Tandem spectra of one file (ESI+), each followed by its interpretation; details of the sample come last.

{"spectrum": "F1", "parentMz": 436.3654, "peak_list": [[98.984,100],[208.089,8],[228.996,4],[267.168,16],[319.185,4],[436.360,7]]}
Ion formula probably C24H52O4P+. What was isolated is the M+1 isotope of that ion. Elutes at 477 s.

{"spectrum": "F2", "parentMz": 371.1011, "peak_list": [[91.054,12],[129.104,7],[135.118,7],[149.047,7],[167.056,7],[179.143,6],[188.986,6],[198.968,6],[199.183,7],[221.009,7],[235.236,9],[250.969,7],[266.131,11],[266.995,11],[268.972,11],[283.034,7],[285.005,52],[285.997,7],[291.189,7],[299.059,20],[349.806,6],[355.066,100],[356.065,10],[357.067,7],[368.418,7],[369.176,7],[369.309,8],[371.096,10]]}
Likely siloxane background ion. Elutes at 488 s.

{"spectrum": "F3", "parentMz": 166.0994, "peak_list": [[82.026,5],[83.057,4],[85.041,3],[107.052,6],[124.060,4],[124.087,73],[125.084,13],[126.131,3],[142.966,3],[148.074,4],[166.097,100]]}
Likely formula C8H11N3O ([M+H]+, ion C8H12N3O+). Elutes at 530 s.
Candidates for C8H11N3O [M+H]+, with the chance of each: CC(=O)Nc1ccc(C)c(N)n1 (in silico), p=5%; CC(=O)Nc1nc(N)ccc1C (in silico), p=5%; something else, p=90%
Annotated peaks: 124.087: C6H10N3+ loss of C2H2O; 166.097: C8H12N3O+ (precursor)

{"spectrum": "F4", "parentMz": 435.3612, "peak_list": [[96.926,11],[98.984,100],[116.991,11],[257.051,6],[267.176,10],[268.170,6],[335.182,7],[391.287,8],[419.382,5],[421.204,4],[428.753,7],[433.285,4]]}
[M+H]+ of C24H51O4P; best candidate, uncertain: Tris(2-ethylhexyl)phosphate, CCCCC(CC)COP(=O)(OCC(CC)CCCC)OCC(CC)CCCC. Class: Organic phosphoric acids and derivatives. Elutes at 476 s.
Candidates for C24H51O4P [M+H]+, with the chance of each: Tris(2-ethylhexyl)phosphate, CCCCC(CC)COP(=O)(OCC(CC)CCCC)OCC(CC)CCCC, p=66%; dodecyl dihexyl phosphate, CCCCCCCCCCCCOP(=O)(OCCCCCC)OCCCCCC, p=5%; something else, p=29%
Annotated peaks: 98.984: H4O4P+

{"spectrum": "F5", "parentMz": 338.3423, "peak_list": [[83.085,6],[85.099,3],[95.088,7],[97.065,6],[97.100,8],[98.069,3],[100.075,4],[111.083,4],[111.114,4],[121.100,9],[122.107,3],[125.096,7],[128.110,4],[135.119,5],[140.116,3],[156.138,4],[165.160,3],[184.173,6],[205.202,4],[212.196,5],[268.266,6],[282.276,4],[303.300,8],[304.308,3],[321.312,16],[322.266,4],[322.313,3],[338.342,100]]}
Likely the lipid FA 22:1 amide (C22H43NO, [M+H]+). Elutes at 505 s.

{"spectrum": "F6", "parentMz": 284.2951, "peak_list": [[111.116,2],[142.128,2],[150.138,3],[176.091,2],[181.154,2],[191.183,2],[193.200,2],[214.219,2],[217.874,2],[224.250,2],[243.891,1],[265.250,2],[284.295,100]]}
Ion formula C18H38NO+; adduct and structure open. Elutes at 465 s.

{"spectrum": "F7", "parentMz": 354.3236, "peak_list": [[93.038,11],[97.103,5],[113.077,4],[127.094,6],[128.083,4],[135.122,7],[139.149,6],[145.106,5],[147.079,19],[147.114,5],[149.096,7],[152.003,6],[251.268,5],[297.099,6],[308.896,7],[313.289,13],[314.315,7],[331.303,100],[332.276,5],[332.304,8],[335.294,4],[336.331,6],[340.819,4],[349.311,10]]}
Fragments with one fitting formula: 149.096 C10H13O+, 139.149 C10H19+. Elutes at 474 s.

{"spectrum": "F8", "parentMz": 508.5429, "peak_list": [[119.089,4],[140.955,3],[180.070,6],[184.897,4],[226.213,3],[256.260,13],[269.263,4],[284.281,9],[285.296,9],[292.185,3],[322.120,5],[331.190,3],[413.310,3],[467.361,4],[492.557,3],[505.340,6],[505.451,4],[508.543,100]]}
Ion formula probably C34H70NO+. This scan alone may not settle the call. Elutes at 528 s.

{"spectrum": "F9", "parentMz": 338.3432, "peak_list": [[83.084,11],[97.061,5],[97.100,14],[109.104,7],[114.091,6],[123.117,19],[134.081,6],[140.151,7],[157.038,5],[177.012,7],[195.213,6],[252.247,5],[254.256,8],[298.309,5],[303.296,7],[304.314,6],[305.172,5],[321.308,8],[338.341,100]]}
Ion formula C22H44NO+; adduct and structure open. This scan alone may not settle the call. Elutes at 499 s.

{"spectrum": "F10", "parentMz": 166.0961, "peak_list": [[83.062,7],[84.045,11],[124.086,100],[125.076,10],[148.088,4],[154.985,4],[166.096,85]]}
Ion formula probably C6H13N3NaO+. This scan alone may not settle the call. Elutes at 495 s.

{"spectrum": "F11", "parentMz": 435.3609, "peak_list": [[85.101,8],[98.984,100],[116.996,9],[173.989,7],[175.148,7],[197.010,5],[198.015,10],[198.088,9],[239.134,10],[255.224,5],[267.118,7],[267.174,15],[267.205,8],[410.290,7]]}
[M+H]+ of C24H51O4P; best candidate, uncertain: Tris(2-ethylhexyl)phosphate, CCCCC(CC)COP(=O)(OCC(CC)CCCC)OCC(CC)CCCC. Class: Organic phosphoric acids and derivatives. This scan alone may not settle the call. Elutes at 469 s.
Candidates for C24H51O4P [M+H]+, with the chance of each: Tris(2-ethylhexyl)phosphate, CCCCC(CC)COP(=O)(OCC(CC)CCCC)OCC(CC)CCCC, p=57%; something else, p=43%
Annotated peaks: 85.101: C6H13+; 98.984: H4O4P+; 175.148: C13H19+

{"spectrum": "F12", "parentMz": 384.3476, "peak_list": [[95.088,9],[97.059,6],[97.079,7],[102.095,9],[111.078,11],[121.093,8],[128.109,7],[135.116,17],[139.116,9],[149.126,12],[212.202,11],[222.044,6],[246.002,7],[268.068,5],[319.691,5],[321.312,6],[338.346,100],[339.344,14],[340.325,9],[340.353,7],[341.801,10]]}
Ion formula C23H46NO3+; adduct and structure open. Elutes at 461 s.

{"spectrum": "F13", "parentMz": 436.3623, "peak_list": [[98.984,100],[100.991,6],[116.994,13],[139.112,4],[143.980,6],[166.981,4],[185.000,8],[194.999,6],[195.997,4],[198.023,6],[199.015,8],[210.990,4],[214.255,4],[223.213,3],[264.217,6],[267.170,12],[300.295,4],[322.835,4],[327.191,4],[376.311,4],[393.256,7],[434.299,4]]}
Ion formula probably C24H52O4P+. What was isolated is the M+1 isotope of that ion. Elutes at 495 s.

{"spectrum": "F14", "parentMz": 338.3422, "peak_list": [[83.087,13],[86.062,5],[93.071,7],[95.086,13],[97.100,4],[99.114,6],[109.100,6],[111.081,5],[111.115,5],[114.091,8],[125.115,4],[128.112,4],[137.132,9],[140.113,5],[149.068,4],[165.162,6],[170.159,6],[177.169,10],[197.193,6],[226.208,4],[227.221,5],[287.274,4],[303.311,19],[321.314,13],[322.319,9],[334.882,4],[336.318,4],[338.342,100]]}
Ion formula C22H44NO+; adduct and structure open. Elutes at 500 s.

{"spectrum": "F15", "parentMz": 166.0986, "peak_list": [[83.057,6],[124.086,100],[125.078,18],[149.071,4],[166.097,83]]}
Ion formula probably C8H12N3O+. This scan alone may not settle the call. Elutes at 448 s.
Candidates for C8H11N3O [M+H]+, with the chance of each: N-(4,6-dimethylpyrimidin-2-yl)acetamide, CC(=O)Nc1nc(C)cc(C)n1, p=22%; N-(2,4-diaminophenyl)acetamide, CC(=O)Nc1ccc(N)cc1N, p=3%; something else, p=75%
Annotated peaks: 124.086: C6H10N3+ loss of C2H2O; 149.071: C8H9N2O+ loss of NH3; 166.097: C8H12N3O+ (precursor)

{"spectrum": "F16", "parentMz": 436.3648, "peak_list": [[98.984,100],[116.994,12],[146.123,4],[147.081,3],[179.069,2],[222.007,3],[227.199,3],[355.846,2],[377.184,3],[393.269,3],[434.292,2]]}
Ion formula probably C24H52O4P+. What was isolated is the M+1 isotope of that ion. Elutes at 507 s.

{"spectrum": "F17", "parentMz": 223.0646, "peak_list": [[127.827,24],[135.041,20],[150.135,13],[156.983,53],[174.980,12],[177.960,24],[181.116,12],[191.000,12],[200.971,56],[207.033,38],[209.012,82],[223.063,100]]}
Ion formula probably C9H19S3+. This scan alone may not settle the call. Some main peaks are unassigned, so the spectrum may be mixed. Elutes at 487 s.

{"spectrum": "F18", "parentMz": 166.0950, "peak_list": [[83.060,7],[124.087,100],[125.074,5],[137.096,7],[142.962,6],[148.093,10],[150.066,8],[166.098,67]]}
Likely formula C8H11N3O ([M+H]+, ion C8H12N3O+). Elutes at 455 s.
Candidates for C8H11N3O [M+H]+, with the chance of each: N-(2,4-diaminophenyl)acetamide, CC(=O)Nc1ccc(N)cc1N, p=7%; CC(=O)Nc1nc(N)ccc1C (in silico), p=4%; CC(=O)Nc1ccc(C)c(N)n1 (in silico), p=3%; CC(=O)Nc1cc(C)cc(N)n1 (in silico), p=3%; something else, p=83%
Annotated peaks: 83.060: C4H7N2+ loss of C4H5NO; 124.087: C6H10N3+ loss of C2H2O; 150.066: C7H8N3O+ loss of CH4; 166.098: C8H12N3O+ (precursor)

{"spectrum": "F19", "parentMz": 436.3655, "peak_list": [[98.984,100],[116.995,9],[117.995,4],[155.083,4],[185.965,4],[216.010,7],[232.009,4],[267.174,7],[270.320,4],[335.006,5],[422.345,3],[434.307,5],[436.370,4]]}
Ion formula probably C24H52O4P+. What was isolated is the M+1 isotope of that ion. Elutes at 486 s.

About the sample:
Mass spectrometer: maXis
Study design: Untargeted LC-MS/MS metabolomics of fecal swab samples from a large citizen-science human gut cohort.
Run type: blank
Title: AmericanGut3K dataset
